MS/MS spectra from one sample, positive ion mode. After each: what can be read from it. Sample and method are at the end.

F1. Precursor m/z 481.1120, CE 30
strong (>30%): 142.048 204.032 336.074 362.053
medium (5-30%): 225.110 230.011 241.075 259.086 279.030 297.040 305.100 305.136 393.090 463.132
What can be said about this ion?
[M+Na]+ of C16H22N6O8S; a weak lead is CSc1nc(NC(=O)NC(C(=O)O)C(C)O)c2ncn(C3OC(CO)C(O)C3O)c2n1 or something close to it. Confidence 0.51.
Structure candidates for C16H22N6O8S [M+Na]+, most likely first: CSc1nc(NC(=O)NC(C(=O)O)C(C)O)c2ncn(C3OC(CO)C(O)C3O)c2n1: 0.40; other: 0.60
Fragment ions: 393.090 C13H16N5NaO8+•; 362.053 C12H13N5NaO5S+; 336.074 C11H15N5NaO4S+; 230.011 C7H5N5NaOS+; 142.048 C4H9NNaO3+

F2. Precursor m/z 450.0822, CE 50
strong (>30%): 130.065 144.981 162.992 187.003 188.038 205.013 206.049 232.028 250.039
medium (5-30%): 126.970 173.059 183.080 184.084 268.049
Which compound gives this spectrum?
Probably not a sample metabolite as such: calcium adduct ion, CaC17H23O10Na+. Confidence 0.56.

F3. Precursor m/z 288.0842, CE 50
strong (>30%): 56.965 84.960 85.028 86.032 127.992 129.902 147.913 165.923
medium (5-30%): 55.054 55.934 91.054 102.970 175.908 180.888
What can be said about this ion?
By mass alone: 91.054 C7H7+, 85.028 C4H5O2+, 55.054 C4H7+. Possible markers: 91.054 (benzyl or tropylium).

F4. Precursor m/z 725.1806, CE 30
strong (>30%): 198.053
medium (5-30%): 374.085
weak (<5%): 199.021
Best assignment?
Ion formula probably C32H34N2NaO16+. Confidence 0.84.
Structure candidates for C16H17NO8 [2M+Na]+, most likely first: Indolylacetylglucuronide, O=C(Cc1c[nH]c2ccccc12)OC1OC(C(=O)O)C(O)C(O)C1O: 0.30; other: 0.70
Fragment ions: 374.085 C16H17NNaO8+; 199.021 C6H8NaO6+; 198.053 C10H9NNaO2+

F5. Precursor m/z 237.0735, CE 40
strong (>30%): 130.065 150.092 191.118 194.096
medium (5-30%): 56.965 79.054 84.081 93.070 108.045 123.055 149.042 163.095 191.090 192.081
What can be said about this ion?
By mass alone: 130.065 C9H8N+, 108.045 C6H6NO+, 93.070 C7H9+, 84.081 C5H10N+, 79.054 C6H7+. Possible markers: 130.065 (indole methylene), 84.081 (lysine or pipecolate immonium).

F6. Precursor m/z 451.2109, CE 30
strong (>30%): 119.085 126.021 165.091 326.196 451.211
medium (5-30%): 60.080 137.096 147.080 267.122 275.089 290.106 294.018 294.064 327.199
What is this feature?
Ion C19H35N2O8S+, likely [M+H]+ of C19H34N2O8S; structure open. Confidence 0.71.
Structure candidates for C19H34N2O8S [M+H]+, most likely first: C[N+](C)(C)CC(CC(=O)[O-])OC(=O)CCCCCCC=CC(=O)NCCS(=O)(=O)O (in silico): 0.17; other: 0.83
Fragment ions: 451.211 C19H35N2O8S+ precursor; 326.196 C17H28NO5+; 294.064 C10H16NO7S+; 290.106 C12H20NO5S+; 267.122 C14H19O5+; 165.091 C10H13O2+; 147.080 C10H11O+; 137.096 C9H13O+; 119.085 C9H11+; 60.080 C3H10N+

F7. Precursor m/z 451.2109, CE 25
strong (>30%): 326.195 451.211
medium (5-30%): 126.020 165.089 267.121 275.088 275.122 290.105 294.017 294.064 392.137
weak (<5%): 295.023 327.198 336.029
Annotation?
Ion formula probably C19H35N2O8S+. A better scan would help confirm this.

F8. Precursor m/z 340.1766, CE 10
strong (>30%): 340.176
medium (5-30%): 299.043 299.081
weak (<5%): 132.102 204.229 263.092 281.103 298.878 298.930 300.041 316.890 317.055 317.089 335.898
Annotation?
Composition C17H26NO6+; not identified further. A better scan would help confirm this.

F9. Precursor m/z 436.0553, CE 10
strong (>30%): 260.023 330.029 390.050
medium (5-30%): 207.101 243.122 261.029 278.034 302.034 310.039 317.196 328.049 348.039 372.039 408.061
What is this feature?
Neutral losses: CO to 408.061, CH2O2 to 390.050, CH2O2 + H2O to 372.039, C6H8O6 to 260.023.

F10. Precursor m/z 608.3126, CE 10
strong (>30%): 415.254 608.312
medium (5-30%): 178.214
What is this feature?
Ion C24H50NO16+, likely [M+NH4]+ of C24H46O16; structure open. Likely class: Organooxygen compounds. A better scan would help confirm this. Confidence 0.89.
Structure candidates for C24H46O16 [M+NH4]+, most likely first: O=C(O)C1OC(OCCOCCOCCOCCOCCOCCOCCOCCOCCO)C(O)C(O)C1O (in silico): 0.10; other: 0.90
Fragment ions: 608.312 C24H50NO16+ precursor; 415.254 C18H39O10+

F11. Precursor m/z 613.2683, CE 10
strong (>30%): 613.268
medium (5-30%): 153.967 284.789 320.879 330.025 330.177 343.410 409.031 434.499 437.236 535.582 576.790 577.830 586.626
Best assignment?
Composition C24H46NaO16+; not identified further. Another ion of the same compound would help confirm this.

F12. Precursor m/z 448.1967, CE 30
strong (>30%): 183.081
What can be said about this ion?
Ion formula probably C23H30NO8+. A better scan would help confirm this. Confidence 0.86.
Fragment ions: 183.081 C13H11O+

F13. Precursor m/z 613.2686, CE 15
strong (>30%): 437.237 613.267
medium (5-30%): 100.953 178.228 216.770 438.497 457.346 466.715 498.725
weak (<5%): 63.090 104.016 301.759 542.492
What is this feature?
Composition C24H46NaO16+; not identified further. Another ion of the same compound would help confirm this.

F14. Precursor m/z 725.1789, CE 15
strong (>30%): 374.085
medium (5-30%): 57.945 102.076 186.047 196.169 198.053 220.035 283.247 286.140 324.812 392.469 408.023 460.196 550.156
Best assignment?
Ion formula probably C32H34N2NaO16+. A better scan would help confirm this. Confidence 0.83.
Fragment ions: 550.156 C25H28NO13+; 198.053 C10H9NNaO2+; 196.169 C12H22NO+

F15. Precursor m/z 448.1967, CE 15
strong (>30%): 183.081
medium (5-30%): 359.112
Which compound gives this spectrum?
Ion formula probably C23H30NO8+. Confidence 0.85.
Fragment ions: 359.112 C19H19O7+; 183.081 C13H11O+

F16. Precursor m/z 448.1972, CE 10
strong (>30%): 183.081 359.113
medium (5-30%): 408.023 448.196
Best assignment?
Ion formula probably C23H30NO8+. Confidence 0.64.
Fragment ions: 448.196 C23H30NO8+ precursor; 359.113 C19H19O7+; 183.081 C13H11O+

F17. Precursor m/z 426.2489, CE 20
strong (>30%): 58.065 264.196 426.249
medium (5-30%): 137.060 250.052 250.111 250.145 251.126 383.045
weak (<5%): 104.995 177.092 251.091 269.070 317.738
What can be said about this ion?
Ion formula probably C22H36NO7+. Confidence 0.67.
Fragment ions: 426.249 C22H36NO7+ precursor; 264.196 C16H26NO2+; 251.091 C13H15O5+; 250.145 C14H20NO3+; 177.092 C11H13O2+; 137.060 C8H9O2+; 58.065 C3H8N+

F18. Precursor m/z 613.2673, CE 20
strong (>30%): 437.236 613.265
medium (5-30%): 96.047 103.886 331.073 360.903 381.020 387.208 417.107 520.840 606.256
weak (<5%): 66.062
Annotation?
Ion C24H46NaO16+, likely [M+Na]+ of C24H46O16; structure open. Likely class: Organooxygen compounds. Another ion of the same compound would help confirm this. Confidence 0.88.
Fragment ions: 613.265 C24H46NaO16+ precursor; 437.236 C18H38NaO10+

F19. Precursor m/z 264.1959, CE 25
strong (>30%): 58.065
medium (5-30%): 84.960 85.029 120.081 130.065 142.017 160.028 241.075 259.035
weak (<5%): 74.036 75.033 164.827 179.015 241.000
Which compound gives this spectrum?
[M+H]+ of C16H25NO2; a weak lead is Tramadol, COc1cccc(C2(O)CCCCC2CN(C)C)c1 or something close to it. A better scan would help confirm this. Confidence 0.58.
Structure candidates for C16H25NO2 [M+H]+, most likely first: Tramadol, COc1cccc(C2(O)CCCCC2CN(C)C)c1: 0.41; Desvenlafaxine, CN(C)CC(c1ccc(O)cc1)C1(O)CCCCC1: 0.13; CC1CCCC(CN(C)C)C1(O)c1cccc(O)c1: 0.04; CC1CCC(CN(C)C)C(O)(c2cccc(O)c2)C1: 0.03; other: 0.39
Fragment ions: 130.065 C9H8N+; 120.081 C8H10N+; 85.029 C4H5O2+; 58.065 C3H8N+

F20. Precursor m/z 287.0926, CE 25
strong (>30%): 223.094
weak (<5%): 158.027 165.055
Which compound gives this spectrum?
No confident match or formula.

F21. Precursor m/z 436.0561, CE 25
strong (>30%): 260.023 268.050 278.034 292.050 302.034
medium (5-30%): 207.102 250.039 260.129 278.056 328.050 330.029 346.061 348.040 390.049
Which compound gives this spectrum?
Neutral losses: C6H8O6 to 260.023.

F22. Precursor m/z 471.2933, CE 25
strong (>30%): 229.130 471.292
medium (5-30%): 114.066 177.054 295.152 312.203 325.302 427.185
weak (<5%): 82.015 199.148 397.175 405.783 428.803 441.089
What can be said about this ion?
By mass alone: 114.066 C4H8N3O+. Formula candidates: C21H39N6O6+ 0.11.

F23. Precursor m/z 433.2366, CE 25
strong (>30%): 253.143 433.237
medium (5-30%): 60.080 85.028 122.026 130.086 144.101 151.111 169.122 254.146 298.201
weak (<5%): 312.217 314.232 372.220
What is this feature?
Ion C20H37N2O6S+, likely [M+H]+ of C20H36N2O6S; structure open. Confidence 0.71.
Structure candidates for C20H36N2O6S [M+H]+, most likely first: CCCCCC=CC(CC(=O)OC(CC(=O)[O-])C[N+](C)(C)C)SCC(N)C(=O)O (in silico): 0.10; CCCCCC=CC(CC(=O)OC(CCC(=O)[O-])[N+](C)(C)C)SCC(N)C(=O)O (in silico): 0.05; other: 0.85
Fragment ions: 433.237 C20H37N2O6S+ precursor; 312.217 C17H30NO4+; 298.201 C16H28NO4+; 253.143 C14H21O4+; 169.122 C10H17O2+; 151.111 C10H15O+; 144.101 C7H14NO2+; 130.086 C6H12NO2+; 122.026 C3H8NO2S+; 85.028 C4H5O2+; 60.080 C3H10N+

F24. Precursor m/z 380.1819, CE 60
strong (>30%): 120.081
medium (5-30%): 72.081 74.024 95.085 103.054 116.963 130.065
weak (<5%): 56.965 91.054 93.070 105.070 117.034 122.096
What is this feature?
Ion C18H26N3O6+, likely [M+H]+ of C18H25N3O6; structure open. A better scan would help confirm this. Confidence 0.76.
Structure candidates for C18H25N3O6 [M+H]+, most likely first: Phe-Asp-Val, CC(C)C(NC(=O)C(CC(=O)O)NC(=O)C(N)Cc1ccccc1)C(=O)O: 0.06; Asp-Phe-Val, CC(C)C(NC(=O)C(Cc1ccccc1)NC(=O)C(N)CC(=O)O)C(=O)O: 0.04; Val-Phe-Asp, CC(C)C(N)C(=O)NC(Cc1ccccc1)C(=O)NC(CC(=O)O)C(=O)O: 0.03; CC(C)C(NC(=O)C(Cc1ccccc1)NC(=O)C(CO)NC=O)C(=O)O (in silico): 0.03; other: 0.84
Fragment ions: 130.065 C9H8N+; 120.081 C8H10N+; 103.054 C8H7+; 95.085 C7H11+; 91.054 C7H7+; 74.024 C2H4NO2+; 72.081 C4H10N+

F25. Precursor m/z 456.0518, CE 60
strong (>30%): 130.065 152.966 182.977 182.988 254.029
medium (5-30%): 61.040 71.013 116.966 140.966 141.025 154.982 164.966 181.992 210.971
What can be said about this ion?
By mass alone: 130.065 C9H8N+, 71.013 C3H3O2+. Possible markers: 130.065 (indole methylene).

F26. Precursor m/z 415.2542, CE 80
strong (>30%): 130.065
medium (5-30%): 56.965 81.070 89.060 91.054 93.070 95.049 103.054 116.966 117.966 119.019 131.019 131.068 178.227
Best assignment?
Composition C18H39O10+; not identified further. A better scan would help confirm this. Some main peaks are unassigned, so the spectrum may be mixed.

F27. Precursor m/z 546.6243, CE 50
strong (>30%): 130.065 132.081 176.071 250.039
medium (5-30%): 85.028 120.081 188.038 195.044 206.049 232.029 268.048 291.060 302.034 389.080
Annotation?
By mass alone: 132.081 C9H10N+, 130.065 C9H8N+, 120.081 C8H10N+, 85.028 C4H5O2+. Possible markers: 130.065 (indole methylene).

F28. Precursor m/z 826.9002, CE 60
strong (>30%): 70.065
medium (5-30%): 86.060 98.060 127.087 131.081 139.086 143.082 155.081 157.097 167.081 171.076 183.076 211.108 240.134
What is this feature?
By mass alone: 171.076 C7H11N2O3+, 157.097 C7H13N2O2+, 143.082 C6H11N2O2+, 131.081 C5H11N2O2+, 127.087 C6H11N2O+, 98.060 C5H8NO+, 86.060 C4H8NO+, 70.065 C4H8N+. Possible markers: 70.065 (proline immonium).

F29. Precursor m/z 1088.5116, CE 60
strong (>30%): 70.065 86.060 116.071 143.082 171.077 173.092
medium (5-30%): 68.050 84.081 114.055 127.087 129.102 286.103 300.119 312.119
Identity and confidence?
By mass alone: 173.092 C7H13N2O3+, 171.077 C7H11N2O3+, 143.082 C6H11N2O2+, 129.102 C6H13N2O+, 127.087 C6H11N2O+, 116.071 C5H10NO2+, 114.055 C5H8NO2+, 86.060 C4H8NO+, 84.081 C5H10N+, 70.065 C4H8N+, 68.050 C4H6N+. Possible markers: 70.065 (proline immonium).

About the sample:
Species named by the depositors: Homo sapiens
Dataset: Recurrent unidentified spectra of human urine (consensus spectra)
